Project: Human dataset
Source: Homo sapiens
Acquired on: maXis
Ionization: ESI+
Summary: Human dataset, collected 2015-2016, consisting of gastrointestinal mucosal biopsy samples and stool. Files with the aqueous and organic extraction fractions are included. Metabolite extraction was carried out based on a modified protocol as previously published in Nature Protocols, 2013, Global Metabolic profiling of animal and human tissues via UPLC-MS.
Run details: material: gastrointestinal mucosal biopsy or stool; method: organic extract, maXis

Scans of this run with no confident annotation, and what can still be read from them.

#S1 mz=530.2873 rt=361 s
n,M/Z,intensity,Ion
1,91.055,169,C7H7+
2,95.086,155,C7H11+
3,103.040,443,
4,105.069,356,C8H9+
5,107.085,190,C8H11+
6,119.085,266,C9H11+
7,131.087,160,
8,133.100,351,C10H13+
9,145.104,143,
10,147.115,164,C11H15+
11,157.049,699,C7H9O4+
12,161.134,207,
13,171.117,158,C13H15+
14,203.179,351,C15H23+
15,225.109,149,
16,330.278,263,C22H36NO+
17,389.268,999,C24H37O4+ (loss of C2H8NO4P)
18,390.273,350,
Best ion formula, uncertain: C26H45NO8P+.

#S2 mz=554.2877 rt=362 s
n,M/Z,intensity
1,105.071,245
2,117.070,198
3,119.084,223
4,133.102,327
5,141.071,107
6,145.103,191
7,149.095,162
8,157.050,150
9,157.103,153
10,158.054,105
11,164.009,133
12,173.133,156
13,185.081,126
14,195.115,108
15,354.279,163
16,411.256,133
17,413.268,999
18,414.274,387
Precursor loses C2H8NO4P to 413.268. By mass alone: 133.102 C10H13+, 117.070 C9H9+, 105.071 C8H9+.

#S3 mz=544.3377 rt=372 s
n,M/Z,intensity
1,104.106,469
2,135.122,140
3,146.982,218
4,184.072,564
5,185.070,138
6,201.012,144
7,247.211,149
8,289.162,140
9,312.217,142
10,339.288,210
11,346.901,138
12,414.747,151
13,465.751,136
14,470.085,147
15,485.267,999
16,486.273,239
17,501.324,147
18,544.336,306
Best ion formula, uncertain: C26H52NNaO7P+.

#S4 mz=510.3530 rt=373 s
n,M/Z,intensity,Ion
1,104.108,238,
2,104.127,58,
3,109.099,55,
4,124.998,68,C2H6O4P+
5,161.095,49,C11H13O+
6,184.072,999,C5H15NO4P+
7,185.077,179,
8,247.114,51,
9,261.033,65,
10,327.299,70,
11,328.286,78,C19H38NO3+ (loss of C6H15O4P)
12,337.123,53,
13,365.265,59,C22H37O4+ (loss of C3H16NO3P)
14,366.345,81,
15,367.270,60,
16,419.318,55,
17,478.330,53,C24H49NO6P+ (loss of CH4O)
18,510.354,145,C25H53NO7P+ (precursor)
Tentatively the lipid LPC 17:0 or its isomer PC O-17:0 (C25H52NO7P, [M+H]+). Confidence 0.58.

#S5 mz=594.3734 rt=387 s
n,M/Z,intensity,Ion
1,113.057,61,
2,125.162,81,
3,133.065,115,C9H9O+
4,184.075,999,C12H10NO+
5,184.106,74,
6,185.081,148,
7,253.116,67,
8,298.941,64,
9,305.241,64,
10,336.382,62,
11,339.179,70,
12,354.199,66,
13,401.827,67,
14,454.342,63,C26H49NO3P+ (loss of C3H8O6)
15,458.168,62,
16,471.107,67,
17,478.340,93,
18,577.127,66,
Tentatively the lipid PC 21:1;O (C29H56NO9P, [M+H]+). Confidence 0.58.

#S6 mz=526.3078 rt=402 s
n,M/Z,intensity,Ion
1,98.983,69,H4O4P+
2,106.048,107,
3,114.096,48,
4,155.008,329,
5,155.105,48,
6,173.019,85,C3H10O6P+
7,184.073,210,C5H15NO4P+
8,260.046,59,
9,267.266,72,C18H35O+
10,339.279,81,
11,341.301,999,C21H41O3+ (loss of C3H8NO6P)
12,342.302,275,
13,342.355,65,
14,354.294,147,
15,355.309,80,
16,421.256,56,C24H37O6+ (loss of H12NO3P)
17,437.174,56,
18,524.357,50,
Probably LPS 18:0, C24H48NO9P, as [M+H]+. A better scan would help confirm this. Confidence 0.76.

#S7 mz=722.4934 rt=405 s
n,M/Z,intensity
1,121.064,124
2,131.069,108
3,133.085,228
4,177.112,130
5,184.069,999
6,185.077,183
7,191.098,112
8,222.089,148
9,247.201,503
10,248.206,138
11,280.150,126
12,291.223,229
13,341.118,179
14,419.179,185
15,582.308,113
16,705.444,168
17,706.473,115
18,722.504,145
Best ion formula, uncertain: C37H73NO10P+.

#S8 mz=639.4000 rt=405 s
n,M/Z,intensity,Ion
1,52.952,27,
2,95.083,38,
3,124.998,23,C4HN2O3+
4,136.996,31,
5,169.184,28,
6,181.088,22,
7,184.068,242,
8,185.069,41,
9,192.947,23,
10,252.079,23,
11,269.037,26,
12,279.020,24,
13,326.875,22,
14,451.167,32,
15,553.276,35,
16,578.171,23,
17,581.263,24,
18,639.398,999,C30H60N2O10P+ (precursor)
Probably PC 22:2;O2, C30H56NO10P, as [M+NH4]+. A better scan would help confirm this. Confidence 0.73.

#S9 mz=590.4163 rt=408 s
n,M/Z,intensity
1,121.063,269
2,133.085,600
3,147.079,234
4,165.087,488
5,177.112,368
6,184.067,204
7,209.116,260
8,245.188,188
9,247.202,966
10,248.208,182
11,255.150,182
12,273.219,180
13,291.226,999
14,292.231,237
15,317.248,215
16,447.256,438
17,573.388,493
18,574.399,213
Precursor loses NH3 to 573.388.

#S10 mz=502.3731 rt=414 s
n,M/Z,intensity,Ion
1,91.057,155,
2,121.064,470,C8H9O+
3,133.086,215,
4,135.084,193,
5,147.079,233,C10H11O+
6,148.089,226,
7,165.090,761,C10H13O2+
8,177.113,203,
9,209.116,348,C12H17O3+
10,247.206,999,C17H27O+
11,248.207,229,
12,271.153,160,C14H23O5+
13,277.150,150,
14,291.231,589,
15,292.235,167,
16,341.296,167,
17,359.205,289,C18H31O7+ (loss of C9H21N)
18,485.347,243,C27H49O7+ (loss of NH3)
Best ion formula, uncertain: C27H52NO7+. Confidence 0.83.

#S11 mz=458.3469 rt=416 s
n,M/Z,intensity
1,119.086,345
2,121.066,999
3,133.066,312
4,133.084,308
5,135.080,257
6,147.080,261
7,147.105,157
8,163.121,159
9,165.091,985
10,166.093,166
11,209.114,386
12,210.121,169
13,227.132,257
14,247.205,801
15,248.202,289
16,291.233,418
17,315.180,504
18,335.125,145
Best ion formula, uncertain: C25H48NO6+.

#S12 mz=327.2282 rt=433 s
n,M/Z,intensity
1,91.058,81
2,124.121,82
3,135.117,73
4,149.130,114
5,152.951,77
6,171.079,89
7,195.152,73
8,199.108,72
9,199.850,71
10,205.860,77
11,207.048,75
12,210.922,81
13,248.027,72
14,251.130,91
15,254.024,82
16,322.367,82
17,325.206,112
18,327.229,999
Best ion formula, uncertain: C20H32NaO2+.

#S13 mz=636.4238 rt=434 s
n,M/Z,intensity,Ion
1,121.067,137,
2,123.120,121,
3,126.165,99,
4,174.991,99,
5,184.072,999,C5H15NO4P+
6,197.066,102,
7,209.119,128,
8,247.213,143,
9,327.227,307,C15H36O5P+
10,328.227,125,
11,339.214,114,C19H31O5+
12,339.279,103,
13,355.204,133,
14,357.964,105,
15,394.122,106,
16,401.480,107,
17,415.075,98,
18,633.485,105,
Best ion formula, uncertain: C32H63NO9P+. Confidence 0.60.

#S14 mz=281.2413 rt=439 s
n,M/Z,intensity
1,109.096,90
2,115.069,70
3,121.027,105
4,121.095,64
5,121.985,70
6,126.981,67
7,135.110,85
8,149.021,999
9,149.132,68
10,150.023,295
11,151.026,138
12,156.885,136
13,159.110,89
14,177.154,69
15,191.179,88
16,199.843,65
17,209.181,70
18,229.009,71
No annotation.

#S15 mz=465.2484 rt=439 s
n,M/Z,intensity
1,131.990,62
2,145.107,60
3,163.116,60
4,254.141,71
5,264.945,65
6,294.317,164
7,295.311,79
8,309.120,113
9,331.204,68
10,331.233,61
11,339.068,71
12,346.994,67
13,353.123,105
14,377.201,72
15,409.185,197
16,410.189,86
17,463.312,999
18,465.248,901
Precursor loses C4H8 to 409.185. By mass alone: 145.107 C5H13N4O+.

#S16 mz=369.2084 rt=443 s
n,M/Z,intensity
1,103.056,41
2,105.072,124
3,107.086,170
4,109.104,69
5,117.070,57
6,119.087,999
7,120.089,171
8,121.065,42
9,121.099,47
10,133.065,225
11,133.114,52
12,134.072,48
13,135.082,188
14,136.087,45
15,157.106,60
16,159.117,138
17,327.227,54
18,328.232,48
Best ion formula, uncertain: C23H29O4+. A better scan would help confirm this.

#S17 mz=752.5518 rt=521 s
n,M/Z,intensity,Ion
1,121.100,203,C9H13+
2,184.074,999,
3,186.078,296,
4,199.149,167,C15H19+
5,203.178,226,C15H23+
6,204.079,178,
7,293.273,169,
8,294.217,176,C14H33NO3P+
9,299.192,222,
10,307.298,197,C21H39O+
11,312.309,182,
12,337.267,188,
13,339.291,190,
14,358.305,169,
15,361.271,815,C23H37O3+
16,362.278,281,
17,363.287,377,C23H39O3+
18,393.299,171,C24H41O4+
Best ion formula, uncertain: C43H79NO7P+. A better scan would help confirm this. Confidence 0.84.

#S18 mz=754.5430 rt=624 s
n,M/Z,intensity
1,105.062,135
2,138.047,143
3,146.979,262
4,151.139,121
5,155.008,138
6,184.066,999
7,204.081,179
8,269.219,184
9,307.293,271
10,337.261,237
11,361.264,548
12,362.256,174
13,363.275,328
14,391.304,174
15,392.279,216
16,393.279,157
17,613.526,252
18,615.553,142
Best ion formula, uncertain: C42H77NO8P+. A better scan would help confirm this.

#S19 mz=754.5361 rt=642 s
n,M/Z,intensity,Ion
1,104.104,117,
2,119.081,105,
3,138.049,111,
4,163.142,111,
5,184.065,999,
6,203.170,141,
7,294.305,149,
8,337.253,203,C24H33O+
9,338.261,178,
10,339.273,164,
11,361.259,345,
12,362.260,132,
13,363.270,267,
14,364.270,106,
15,391.298,101,
16,392.281,124,C23H38NO4+
17,613.520,250,C40H69O4+ (loss of C2H8NO4P)
18,751.521,103,
Best ion formula, uncertain: C42H77NO8P+. Confidence 0.58.

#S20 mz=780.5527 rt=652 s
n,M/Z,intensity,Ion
1,146.975,451,
2,184.064,999,
3,185.068,74,
4,264.255,83,
5,361.260,146,
6,362.260,82,
7,363.270,70,C26H35O+
8,387.280,85,
9,389.285,248,C28H37O+
10,390.278,83,
11,392.291,88,
12,420.300,76,
13,592.502,68,
14,599.470,134,
15,639.528,73,
16,640.534,76,
17,641.560,89,
18,723.458,79,
Best ion formula, uncertain: C44H79NO8P+. Confidence 0.75.

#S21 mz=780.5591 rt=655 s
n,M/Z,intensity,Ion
1,107.085,98,C8H11+
2,111.112,95,
3,137.128,97,
4,138.052,131,
5,146.978,329,
6,149.095,86,C10H13O+
7,184.065,999,
8,185.070,145,
9,191.094,116,
10,361.259,207,
11,389.285,239,C28H37O+
12,390.289,119,
13,392.281,91,C23H38NO4+
14,420.303,90,
15,599.471,141,
16,640.547,94,
17,723.458,130,
18,725.475,139,
Tentatively the lipid PC 36:5 (C44H78NO8P, [M+H]+). A better scan would help confirm this. Confidence 0.61.

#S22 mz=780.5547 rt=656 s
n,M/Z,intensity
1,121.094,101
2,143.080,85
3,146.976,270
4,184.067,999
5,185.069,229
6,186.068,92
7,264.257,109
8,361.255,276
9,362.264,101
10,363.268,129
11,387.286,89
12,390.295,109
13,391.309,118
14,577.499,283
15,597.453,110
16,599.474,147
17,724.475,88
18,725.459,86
Best ion formula, uncertain: C44H79NO8P+. A better scan would help confirm this.

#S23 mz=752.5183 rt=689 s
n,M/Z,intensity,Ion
1,98.977,62,
2,109.091,69,
3,145.092,61,
4,146.975,62,
5,184.064,999,
6,185.067,77,
7,186.068,93,
8,203.170,96,
9,307.286,98,
10,312.311,56,
11,361.254,189,C26H33O+
12,362.255,78,
13,363.273,148,
14,389.276,56,
15,392.275,62,
16,577.484,122,
17,613.519,78,C40H69O4+ (loss of C2H6NO4P)
18,748.583,70,
Tentatively the lipid PC 34:5 (C42H74NO8P, [M+H]+). A better scan would help confirm this. Confidence 0.57.

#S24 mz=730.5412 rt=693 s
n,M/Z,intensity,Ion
1,104.104,49,
2,109.096,49,
3,184.065,999,
4,247.238,52,
5,265.241,53,
6,307.287,149,
7,308.285,91,
8,337.258,242,
9,338.260,131,
10,339.273,704,
11,340.282,105,C20H38NO3+
12,367.300,50,C26H39O+
13,392.279,166,C23H38NO4+
14,393.276,53,
15,589.523,148,
16,590.524,52,
17,591.548,66,
18,592.550,60,
Best ion formula, uncertain: C40H77NO8P+.

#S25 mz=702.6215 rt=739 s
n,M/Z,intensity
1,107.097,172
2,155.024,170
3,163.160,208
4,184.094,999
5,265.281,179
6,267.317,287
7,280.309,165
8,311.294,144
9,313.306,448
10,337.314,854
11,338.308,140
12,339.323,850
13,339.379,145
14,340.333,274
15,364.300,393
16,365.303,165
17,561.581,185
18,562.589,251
No annotation.
